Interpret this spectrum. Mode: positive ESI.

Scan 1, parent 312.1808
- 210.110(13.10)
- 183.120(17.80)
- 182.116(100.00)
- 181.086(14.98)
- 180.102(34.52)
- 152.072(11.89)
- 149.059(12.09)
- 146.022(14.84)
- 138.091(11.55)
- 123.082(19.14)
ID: Likely formula C16H25NO5 ([M+H]+, ion C16H26NO5+). (p = 0.82). RT 184 s.
Peaks:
m/z 210.110 C11H16NO3+ (loss of C5H10O2)
m/z 182.116 C10H16NO2+ (loss of C6H10O3)
m/z 180.102 C10H14NO2+ (loss of C6H12O3)
m/z 149.059 C9H9O2+ (loss of C7H17NO3)
m/z 138.091 C8H12NO+ (loss of C8H14O4)
Structure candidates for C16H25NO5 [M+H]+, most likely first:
Wasabidienone E, CCC(C)C(=O)OC1(C)C(=O)C(C)=C(OC)C=C1NCCO 36%
Phomaligin A, CCC(C)C(=O)C1=C(NCCO)C(C)(O)C(=O)C(C)=C1OC 8%
CCCC(=NCCO)C1=C(O)C(C(=O)OC)C(C)(C)CC1=O 3%
something else 53%

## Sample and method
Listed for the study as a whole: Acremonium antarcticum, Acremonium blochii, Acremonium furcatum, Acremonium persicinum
Instrument: impact HD
Preparation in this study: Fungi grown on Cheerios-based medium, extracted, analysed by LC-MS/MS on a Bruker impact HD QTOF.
Sample metadata: medium: Cheerios-based medium; method: LC-MS/MS, Bruker impact HD
Study: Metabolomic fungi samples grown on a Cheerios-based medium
